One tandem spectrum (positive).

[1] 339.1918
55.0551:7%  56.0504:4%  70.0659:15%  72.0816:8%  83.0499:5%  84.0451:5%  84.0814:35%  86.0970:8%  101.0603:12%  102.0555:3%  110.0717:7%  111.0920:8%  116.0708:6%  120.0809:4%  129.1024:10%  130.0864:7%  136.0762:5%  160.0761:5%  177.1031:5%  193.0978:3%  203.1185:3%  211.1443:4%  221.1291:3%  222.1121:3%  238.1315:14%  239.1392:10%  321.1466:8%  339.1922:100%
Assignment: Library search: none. Formula candidates: C17H27N2O5+, score 0.89. Top candidate: [M+H]+ of C17H26N2O5. Assuming C17H27N2O5+: fragments: 239.1392 C12H19N2O3+, 222.1121 C12H16NO3+, 221.1291 C12H17N2O2+, 211.1443 C11H19N2O2+, 203.1185 C12H15N2O+, 193.0978 C10H13N2O2+, 177.1031 C10H13N2O+, 160.0761 C10H10NO+, 136.0762 C8H10NO+, 130.0864 C6H12NO2+, 129.1024 C6H13N2O+, 120.0809 C8H10N+, 116.0708 C5H10NO2+, 111.0920 C6H11N2+, 102.0555 C4H8NO2+, 101.0603 C5H9O2+, 86.0970 C5H12N+, 84.0814 C5H10N+, 84.0451 C4H6NO+, 83.0499 C5H7O+, 72.0816 C4H10N+, 70.0659 C4H8N+, 56.0504 C3H6N+, 55.0551 C4H7+. Observed at 30 s.

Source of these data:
Organism: Homo sapiens
MS platform: Q Exactive
Study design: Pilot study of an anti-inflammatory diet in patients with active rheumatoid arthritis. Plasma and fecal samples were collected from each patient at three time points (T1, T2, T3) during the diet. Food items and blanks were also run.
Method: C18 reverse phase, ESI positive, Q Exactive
Material: feces
Time: visit T2
Treatment: anti-inflammatory diet
Extract: methanol-water (1:1)
Clinical group: rheumatoid arthritis
Study: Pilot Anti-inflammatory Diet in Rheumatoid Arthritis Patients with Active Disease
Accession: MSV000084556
